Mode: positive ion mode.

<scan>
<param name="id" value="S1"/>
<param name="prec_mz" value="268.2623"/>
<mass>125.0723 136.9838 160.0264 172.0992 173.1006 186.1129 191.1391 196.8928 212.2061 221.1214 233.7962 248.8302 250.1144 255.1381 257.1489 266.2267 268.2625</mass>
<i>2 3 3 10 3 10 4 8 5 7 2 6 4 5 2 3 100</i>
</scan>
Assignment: Tentative composition C17H34NO+. A better scan would help confirm this. It comes off at 5.2 min.

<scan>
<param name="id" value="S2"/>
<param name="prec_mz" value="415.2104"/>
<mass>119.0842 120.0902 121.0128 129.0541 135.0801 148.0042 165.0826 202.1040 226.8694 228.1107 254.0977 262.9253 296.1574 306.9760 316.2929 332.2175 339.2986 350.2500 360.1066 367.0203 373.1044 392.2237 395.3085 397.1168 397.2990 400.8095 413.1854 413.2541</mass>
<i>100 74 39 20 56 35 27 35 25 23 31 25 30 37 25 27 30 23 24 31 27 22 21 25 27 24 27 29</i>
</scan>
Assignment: Ion formula C24H31O6+; adduct and structure open. A better scan would help confirm this. Much of the strong signal is not assigned to this ion. It comes off at 5.3 min.

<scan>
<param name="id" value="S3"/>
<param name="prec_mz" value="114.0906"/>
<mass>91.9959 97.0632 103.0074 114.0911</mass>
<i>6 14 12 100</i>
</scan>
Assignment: Ion formula C6H12NO+; adduct and structure open. A better scan would help confirm this. It comes off at 5.4 min.

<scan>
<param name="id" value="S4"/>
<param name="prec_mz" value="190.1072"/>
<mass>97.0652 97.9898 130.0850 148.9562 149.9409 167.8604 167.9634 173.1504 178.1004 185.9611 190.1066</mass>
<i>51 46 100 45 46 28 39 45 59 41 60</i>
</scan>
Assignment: Tentative composition C8H16NO4+. Much of the strong signal is not assigned to this ion. It comes off at 5.4 min.

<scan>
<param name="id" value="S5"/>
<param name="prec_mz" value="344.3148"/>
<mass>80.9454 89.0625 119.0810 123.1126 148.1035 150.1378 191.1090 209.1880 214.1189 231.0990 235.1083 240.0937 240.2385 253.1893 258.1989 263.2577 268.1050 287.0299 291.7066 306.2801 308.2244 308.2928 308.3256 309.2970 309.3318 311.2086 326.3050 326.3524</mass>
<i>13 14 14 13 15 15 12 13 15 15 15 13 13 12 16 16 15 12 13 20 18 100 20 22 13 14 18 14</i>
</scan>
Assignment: Tentative composition C20H42NO3+. Much of the strong signal is not assigned to this ion. It comes off at 5.4 min.

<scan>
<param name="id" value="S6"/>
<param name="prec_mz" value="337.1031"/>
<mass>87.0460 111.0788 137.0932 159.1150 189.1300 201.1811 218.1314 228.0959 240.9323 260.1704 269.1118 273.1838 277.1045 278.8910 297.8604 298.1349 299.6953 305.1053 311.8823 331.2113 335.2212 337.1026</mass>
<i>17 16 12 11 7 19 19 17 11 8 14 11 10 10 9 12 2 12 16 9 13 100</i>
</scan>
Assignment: Tentative composition C18H18NaO5+. This ion alone may not settle the call. It comes off at 5.4 min.

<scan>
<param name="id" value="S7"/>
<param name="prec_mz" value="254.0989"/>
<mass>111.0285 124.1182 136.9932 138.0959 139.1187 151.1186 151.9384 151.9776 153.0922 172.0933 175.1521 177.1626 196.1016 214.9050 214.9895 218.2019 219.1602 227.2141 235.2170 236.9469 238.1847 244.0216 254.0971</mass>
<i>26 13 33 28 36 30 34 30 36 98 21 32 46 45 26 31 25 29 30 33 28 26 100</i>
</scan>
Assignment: Tentative composition C10H17NNaO5+. This ion alone may not settle the call. Much of the strong signal is not assigned to this ion. It comes off at 5.5 min.

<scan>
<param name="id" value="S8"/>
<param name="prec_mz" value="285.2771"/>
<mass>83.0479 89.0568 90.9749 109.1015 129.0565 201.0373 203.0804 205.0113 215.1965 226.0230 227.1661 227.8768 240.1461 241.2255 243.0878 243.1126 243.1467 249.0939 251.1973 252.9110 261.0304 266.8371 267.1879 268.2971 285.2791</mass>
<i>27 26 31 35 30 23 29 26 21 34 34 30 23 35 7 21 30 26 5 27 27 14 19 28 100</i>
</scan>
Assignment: Tentative composition C18H37O2+. A better scan would help confirm this. Much of the strong signal is not assigned to this ion. It comes off at 5.5 min.

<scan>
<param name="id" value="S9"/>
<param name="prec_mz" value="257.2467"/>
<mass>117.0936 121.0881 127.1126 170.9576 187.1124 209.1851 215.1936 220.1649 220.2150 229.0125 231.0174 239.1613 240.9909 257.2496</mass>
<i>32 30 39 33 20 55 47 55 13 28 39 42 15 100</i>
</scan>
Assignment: Tentative composition C16H33O2+. A better scan would help confirm this. Much of the strong signal is not assigned to this ion. It comes off at 5.5 min.

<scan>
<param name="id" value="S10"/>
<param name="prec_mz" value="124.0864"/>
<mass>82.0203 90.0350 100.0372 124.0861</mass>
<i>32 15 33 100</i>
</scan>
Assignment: Tentative composition C6H10N3+. A better scan would help confirm this. It comes off at 5.5 min.

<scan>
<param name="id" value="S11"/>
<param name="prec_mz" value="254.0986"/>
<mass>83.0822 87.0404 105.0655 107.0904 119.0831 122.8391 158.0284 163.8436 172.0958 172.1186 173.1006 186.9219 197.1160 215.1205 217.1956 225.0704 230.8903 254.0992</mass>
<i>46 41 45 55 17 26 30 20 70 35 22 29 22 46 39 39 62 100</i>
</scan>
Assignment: Tentative composition C10H17NNaO5+. This ion alone may not settle the call. Much of the strong signal is not assigned to this ion. It comes off at 5.5 min.

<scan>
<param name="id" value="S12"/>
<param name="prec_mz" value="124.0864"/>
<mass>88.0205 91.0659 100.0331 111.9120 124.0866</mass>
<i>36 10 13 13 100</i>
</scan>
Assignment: Tentative composition C6H10N3+. A better scan would help confirm this. It comes off at 5.6 min.

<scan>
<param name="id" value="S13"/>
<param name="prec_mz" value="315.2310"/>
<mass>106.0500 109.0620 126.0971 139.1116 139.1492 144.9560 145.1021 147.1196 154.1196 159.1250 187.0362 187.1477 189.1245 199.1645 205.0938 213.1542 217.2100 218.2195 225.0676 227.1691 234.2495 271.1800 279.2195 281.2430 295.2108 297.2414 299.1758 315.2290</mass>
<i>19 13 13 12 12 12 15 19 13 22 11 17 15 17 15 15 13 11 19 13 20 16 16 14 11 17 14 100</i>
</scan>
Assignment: Tentative composition C21H31O2+. A better scan would help confirm this. Much of the strong signal is not assigned to this ion. It comes off at 5.6 min.

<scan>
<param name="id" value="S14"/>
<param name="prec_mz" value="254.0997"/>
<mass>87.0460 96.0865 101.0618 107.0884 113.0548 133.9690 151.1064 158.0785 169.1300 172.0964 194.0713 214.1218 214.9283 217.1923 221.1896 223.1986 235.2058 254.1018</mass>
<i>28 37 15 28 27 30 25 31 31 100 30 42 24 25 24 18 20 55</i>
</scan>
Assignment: Ion formula C10H17NNaO5+; adduct and structure open. This ion alone may not settle the call. Much of the strong signal is not assigned to this ion. It comes off at 5.6 min.

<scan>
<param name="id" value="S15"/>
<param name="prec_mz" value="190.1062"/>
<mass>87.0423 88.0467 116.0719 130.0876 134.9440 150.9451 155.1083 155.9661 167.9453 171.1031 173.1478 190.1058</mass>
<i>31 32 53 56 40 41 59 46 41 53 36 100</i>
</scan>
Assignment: Ion formula C8H16NO4+; adduct and structure open. A better scan would help confirm this. Much of the strong signal is not assigned to this ion. It comes off at 5.7 min.

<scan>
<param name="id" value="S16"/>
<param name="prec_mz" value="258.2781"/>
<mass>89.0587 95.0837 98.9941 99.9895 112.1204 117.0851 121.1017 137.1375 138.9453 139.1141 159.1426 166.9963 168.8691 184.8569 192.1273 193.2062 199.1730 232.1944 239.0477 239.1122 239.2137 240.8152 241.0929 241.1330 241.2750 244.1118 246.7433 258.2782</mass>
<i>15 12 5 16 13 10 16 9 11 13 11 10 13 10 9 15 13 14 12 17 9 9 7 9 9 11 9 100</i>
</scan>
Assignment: Ion formula C16H36NO+; adduct and structure open. A better scan would help confirm this. Much of the strong signal is not assigned to this ion. It comes off at 5.7 min.

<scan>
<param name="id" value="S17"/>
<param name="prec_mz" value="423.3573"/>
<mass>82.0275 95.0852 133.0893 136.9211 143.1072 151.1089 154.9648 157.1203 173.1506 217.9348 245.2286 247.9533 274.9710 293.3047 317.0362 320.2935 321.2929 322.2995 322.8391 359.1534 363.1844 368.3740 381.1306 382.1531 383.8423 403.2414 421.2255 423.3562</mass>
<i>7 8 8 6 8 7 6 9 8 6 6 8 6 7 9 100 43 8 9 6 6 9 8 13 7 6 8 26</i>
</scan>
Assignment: Tentative composition C25H47N2O3+. A better scan would help confirm this. It comes off at 5.7 min.
Peak formulas, by exact mass: 82.0275 C4H4NO+ | 95.0852 C7H11+ | 143.1072 C8H15O2+ | 151.1089 C5H15N2O3+ | 320.2935 C21H38NO+ | 423.3562 C25H47N2O3+ (precursor)
Structure candidates, most likely first: CCCCCCC(O)CC=CCCCCCCCC(=O)NCCC[N+](C)(C)CC(=O)[O-] as [M+H-H2O]+ (24%) | CCCCCC=CCC=CCCCCCCCC(=O)NCCC[N+](C)(C)CC(=O)[O-] as [M+H]+ (12%) | something else (64%)

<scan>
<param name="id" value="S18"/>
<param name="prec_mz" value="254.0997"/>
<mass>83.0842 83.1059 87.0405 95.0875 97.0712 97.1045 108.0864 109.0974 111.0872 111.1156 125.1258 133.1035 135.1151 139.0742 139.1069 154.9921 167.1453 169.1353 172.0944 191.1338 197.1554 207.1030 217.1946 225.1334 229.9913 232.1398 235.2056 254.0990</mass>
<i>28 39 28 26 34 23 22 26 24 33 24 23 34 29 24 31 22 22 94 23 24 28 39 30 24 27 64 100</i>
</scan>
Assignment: Ion formula C10H17NNaO5+; adduct and structure open. This ion alone may not settle the call. Much of the strong signal is not assigned to this ion. It comes off at 5.7 min.

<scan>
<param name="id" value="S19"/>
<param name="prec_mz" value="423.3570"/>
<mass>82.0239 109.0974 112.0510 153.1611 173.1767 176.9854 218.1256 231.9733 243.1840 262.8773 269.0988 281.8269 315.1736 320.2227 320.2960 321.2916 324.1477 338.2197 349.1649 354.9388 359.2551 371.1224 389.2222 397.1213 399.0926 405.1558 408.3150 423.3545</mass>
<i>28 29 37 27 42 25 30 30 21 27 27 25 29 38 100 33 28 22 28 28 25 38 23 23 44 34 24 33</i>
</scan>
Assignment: Ion formula C25H47N2O3+; adduct and structure open. A better scan would help confirm this. Much of the strong signal is not assigned to this ion. It comes off at 5.7 min.

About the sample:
Sample origin: Homo sapiens
Mass spectrometer: maXis
Sample metadata: clinical group: healthy; material: skin swab, Face; time: week 0; treatment: personal products before study; method: C18 positive ESI, maXis Q-TOF
Dataset: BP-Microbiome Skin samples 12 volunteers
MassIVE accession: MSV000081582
